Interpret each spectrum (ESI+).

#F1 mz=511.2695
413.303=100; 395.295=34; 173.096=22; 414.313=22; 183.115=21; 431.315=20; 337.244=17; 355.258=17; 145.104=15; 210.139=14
Tentative composition C27H43O7S+. This scan alone may not settle the call. It comes off at 4.9 min.
Fragment ions: 145.104: C8H17S+; 173.096: C12H13O+; 183.115: C14H15+; 395.295: C24H43O2S+; 413.303: C27H41O3+; 431.315: C27H43O4+

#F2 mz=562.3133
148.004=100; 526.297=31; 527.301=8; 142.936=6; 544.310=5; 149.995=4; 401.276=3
C29H49NNaO6S+; most likely C29H49NO6S as [M+Na]+. No structure assigned. Class: Steroids and steroid derivatives. It comes off at 5.3 min.
Fragment ions: 544.310: C29H47NNaO5S+

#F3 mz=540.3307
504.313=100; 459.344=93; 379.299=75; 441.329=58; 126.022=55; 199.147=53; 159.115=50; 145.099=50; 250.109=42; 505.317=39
Tentative composition C29H50NO6S+. Class: Steroids and steroid derivatives. It comes off at 5.3 min.
Fragment ions: 126.022: C2H8NO3S+; 145.099: C11H13+; 159.115: C12H15+; 199.147: C15H19+; 459.344: C29H47O4+; 504.313: C29H46NO4S+

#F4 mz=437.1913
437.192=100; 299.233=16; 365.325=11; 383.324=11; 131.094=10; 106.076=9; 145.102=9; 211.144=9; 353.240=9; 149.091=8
Tentative composition C24H30NaO6+. This scan alone may not settle the call. It comes off at 5.4 min.

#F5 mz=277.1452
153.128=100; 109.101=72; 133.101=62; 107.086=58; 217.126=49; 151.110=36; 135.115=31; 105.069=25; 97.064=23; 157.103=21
Ranked ion formulas (unconfirmed): C13H25O4S+, score 0.14. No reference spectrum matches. It comes off at 5.6 min.

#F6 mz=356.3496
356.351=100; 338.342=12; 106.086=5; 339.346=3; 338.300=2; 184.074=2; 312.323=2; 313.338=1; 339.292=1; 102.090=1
Tentative composition C22H46NO2+. It comes off at 5.8 min.
Fragment ions: 102.090: C5H12NO+; 106.086: C4H12NO2+; 312.323: C20H42NO+; 338.342: C22H44NO+; 356.351: C22H46NO2+ (precursor)
Candidates for C22H45NO2 [M+H]+, with the chance of each: 0.04 N-(4-hydroxybutyl)octadecanamide, CCCCCCCCCCCCCCCCCC(=O)NCCCCO; 0.03 n-oleyldiethanolamine, CCCCCCCCC=CCCCCCCCCN(CCO)CCO; 0.03 6-(hexadecylamino)hexanoic acid, CCCCCCCCCCCCCCCCNCCCCCC(=O)O; 0.90 something else

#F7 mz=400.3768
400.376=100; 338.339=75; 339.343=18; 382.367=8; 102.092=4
Likely CCCCCCCCC=CCCCCCCCCN(CCO)CCOCCO or a close isomer (C24H49NO3, [M+H]+). It comes off at 5.8 min.
Fragment ions: 102.092: C5H12NO+; 338.339: C22H44NO+; 382.367: C24H48NO2+; 400.376: C24H50NO3+ (precursor)
Candidates for C24H49NO3 [M+H]+, with the chance of each: 0.71 CCCCCCCCC=CCCCCCCCCN(CCO)CCOCCO; 0.29 something else

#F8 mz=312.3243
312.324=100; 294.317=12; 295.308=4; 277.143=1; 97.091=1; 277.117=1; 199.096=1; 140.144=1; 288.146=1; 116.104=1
Tentative composition C20H42NO+. It comes off at 5.8 min.
Fragment ions: 140.144: C9H18N+; 294.317: C20H40N+; 312.324: C20H42NO+ (precursor)

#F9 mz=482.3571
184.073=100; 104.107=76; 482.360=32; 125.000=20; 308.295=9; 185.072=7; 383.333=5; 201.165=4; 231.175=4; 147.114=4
Likely the lipid LPC O-16:0 (C24H52NO6P, [M+H]+). It comes off at 6.0 min.
Fragment ions: 104.107: C5H14NO+; 125.000: C2H6O4P+; 184.073: C5H15NO4P+; 482.360: C24H53NO6P+ (precursor)

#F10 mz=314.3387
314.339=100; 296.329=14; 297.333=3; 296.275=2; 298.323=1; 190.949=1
Precursor loses H2O to 296.329. Ranked ion formulas (unconfirmed): C20H44NO+, score 0.63. The first would be C20H43NO as [M+H]+. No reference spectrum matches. It comes off at 6.1 min.

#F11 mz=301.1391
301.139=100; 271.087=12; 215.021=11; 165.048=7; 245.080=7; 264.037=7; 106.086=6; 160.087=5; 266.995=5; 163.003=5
Tentative composition C16H22NaO4+. This scan alone may not settle the call. It comes off at 6.3 min.

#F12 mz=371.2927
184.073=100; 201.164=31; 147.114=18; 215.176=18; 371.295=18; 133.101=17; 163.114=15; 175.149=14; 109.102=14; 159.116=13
By mass alone: 133.101 C10H13+, 109.102 C8H13+. No formula scored well. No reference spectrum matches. It comes off at 6.4 min.

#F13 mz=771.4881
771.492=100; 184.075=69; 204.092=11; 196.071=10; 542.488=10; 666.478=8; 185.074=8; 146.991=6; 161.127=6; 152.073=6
Tentatively the lipid PS 34:5 (C40H68NO10P, [M+NH4]+). This scan alone may not settle the call. It comes off at 6.5 min.
Fragment ions: 146.991: C4H3O6+; 161.127: C7H17N2O2+; 184.075: C12H10NO+; 196.071: C6H15NO4P+; 771.492: C40H72N2O10P+ (precursor)

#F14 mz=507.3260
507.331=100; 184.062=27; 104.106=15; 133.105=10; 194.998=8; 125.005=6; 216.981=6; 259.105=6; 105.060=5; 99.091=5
Tentative composition C27H48NaO7+. Another ion of the same compound would help confirm this. It comes off at 6.5 min.

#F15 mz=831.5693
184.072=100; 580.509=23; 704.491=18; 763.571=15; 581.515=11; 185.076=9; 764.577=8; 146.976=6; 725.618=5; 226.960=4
Tentative composition C46H82NNaO8P+. The selected precursor is its M+1 isotope peak. It comes off at 6.9 min.

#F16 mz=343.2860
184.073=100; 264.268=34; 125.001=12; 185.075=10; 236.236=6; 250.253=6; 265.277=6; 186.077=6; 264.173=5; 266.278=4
Ranked ion formulas (unconfirmed): C21H35N4+, score 0.10. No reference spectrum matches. It comes off at 7.3 min.

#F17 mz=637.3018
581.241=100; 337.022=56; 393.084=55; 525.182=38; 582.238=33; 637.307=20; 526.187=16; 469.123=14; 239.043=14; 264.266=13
Tentative composition C33H51O8P2+. It comes off at 7.5 min.
Fragment ions: 239.043: C4H17O7P2+; 393.084: C15H23O8P2+; 525.182: C25H35O8P2+; 581.241: C29H43O8P2+; 637.307: C33H51O8P2+ (precursor)
Candidates for C33H50O8P2 [M+H]+, with the chance of each: 0.47 CC(C)(C)c1ccc(OP2(=O)OCC3(CO2)COP(=O)(Oc2ccc(C(C)(C)C)cc2C(C)(C)C)OC3)c(C(C)(C)C)c1; 0.53 something else

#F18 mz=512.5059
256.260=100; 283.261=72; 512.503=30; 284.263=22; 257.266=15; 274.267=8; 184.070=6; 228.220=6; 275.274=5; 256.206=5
Composition C32H66NO3+; not identified further. This scan alone may not settle the call. Much of the strong signal is not assigned to this ion. It comes off at 7.5 min.

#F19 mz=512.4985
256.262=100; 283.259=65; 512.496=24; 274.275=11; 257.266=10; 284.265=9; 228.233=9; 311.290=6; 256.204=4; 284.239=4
Composition C32H66NO3+; not identified further. This scan alone may not settle the call. It comes off at 7.5 min.
Fragment ions: 228.233: C14H30NO+; 256.262: C16H34NO+; 274.275: C16H36NO2+; 311.290: C20H39O2+

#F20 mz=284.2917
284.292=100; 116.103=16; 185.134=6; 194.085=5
Tentative composition C18H38NO+. It comes off at 7.6 min.

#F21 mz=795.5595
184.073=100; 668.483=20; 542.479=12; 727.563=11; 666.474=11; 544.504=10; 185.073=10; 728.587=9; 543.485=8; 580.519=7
Tentative composition C44H80N2O8P+. It comes off at 7.7 min.
Fragment ions: 184.073: C5H15NO4P+

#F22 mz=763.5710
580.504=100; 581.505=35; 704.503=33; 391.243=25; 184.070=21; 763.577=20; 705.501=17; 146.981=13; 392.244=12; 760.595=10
C42H81N2NaO6P+; most likely C42H81N2O6P as [M+Na]+. No structure assigned. It comes off at 7.7 min.
Fragment ions: 704.503: C39H72NNaO6P+; 705.501: C38H71N2NaO6P+; 763.577: C42H81N2NaO6P+ (precursor)

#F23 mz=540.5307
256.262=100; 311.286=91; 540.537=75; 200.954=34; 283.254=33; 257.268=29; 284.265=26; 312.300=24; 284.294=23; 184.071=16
Tentative composition C34H70NO3+. This scan alone may not settle the call. Much of the strong signal is not assigned to this ion. It comes off at 7.9 min.

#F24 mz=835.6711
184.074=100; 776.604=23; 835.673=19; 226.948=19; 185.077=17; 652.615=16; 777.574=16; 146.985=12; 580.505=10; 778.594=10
Tentative composition C49H92N2O6P+. It comes off at 8.1 min.
Fragment ions: 146.985: C4H4O4P+; 835.673: C49H92N2O6P+ (precursor)

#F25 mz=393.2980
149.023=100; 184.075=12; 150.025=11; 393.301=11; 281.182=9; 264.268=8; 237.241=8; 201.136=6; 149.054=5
Tentative composition C22H42NaO4+. This scan alone may not settle the call. It comes off at 8.2 min.

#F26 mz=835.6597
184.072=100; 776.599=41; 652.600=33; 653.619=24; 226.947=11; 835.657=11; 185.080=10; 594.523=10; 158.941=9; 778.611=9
Composition C47H93N2NaO6P+; not identified further. Class: Sphingolipids. This scan alone may not settle the call. It comes off at 8.2 min.
Fragment ions: 776.599: C44H84NNaO6P+; 778.611: C44H86NNaO6P+; 835.657: C47H93N2NaO6P+ (precursor)

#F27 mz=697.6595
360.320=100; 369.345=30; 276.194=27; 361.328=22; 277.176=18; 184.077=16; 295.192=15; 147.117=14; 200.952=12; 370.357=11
Tentative composition C44H86N2NaO2+. This scan alone may not settle the call. It comes off at 8.3 min.
Fragment ions: 147.117: C11H15+; 360.320: C22H43NNaO+

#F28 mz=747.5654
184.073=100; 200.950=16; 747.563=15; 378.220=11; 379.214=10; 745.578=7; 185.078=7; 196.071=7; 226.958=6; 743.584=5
C40H80N2O8P+; most likely C40H76NO8P as [M+NH4]+. No structure assigned. It comes off at 8.3 min.
Fragment ions: 184.073: C5H15NO4P+; 196.071: C6H15NO4P+; 747.563: C40H80N2O8P+ (precursor)

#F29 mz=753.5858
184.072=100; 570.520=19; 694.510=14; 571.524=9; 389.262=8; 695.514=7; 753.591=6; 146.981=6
Tentative composition C41H83N2NaO6P+. Class: Sphingolipids. It comes off at 8.5 min.
Fragment ions: 694.510: C38H74NNaO6P+; 695.514: C37H73N2NaO6P+; 753.591: C41H83N2NaO6P+ (precursor)

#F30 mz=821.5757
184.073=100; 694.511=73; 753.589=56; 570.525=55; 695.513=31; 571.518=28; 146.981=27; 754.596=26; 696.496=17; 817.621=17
Tentatively the lipid PC 38:7 (C46H78NO8P, [M+NH4]+). This scan alone may not settle the call. It comes off at 8.5 min.
Fragment ions: 184.073: C5H15NO4P+; 570.525: C38H68NO2+; 696.496: C39H71NO7P+

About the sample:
Source given for the study: animalia
MS platform: maXis
Preparation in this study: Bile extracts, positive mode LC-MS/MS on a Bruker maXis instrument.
Material: bile
Method: positive mode LC-MS/MS, maXis
Project: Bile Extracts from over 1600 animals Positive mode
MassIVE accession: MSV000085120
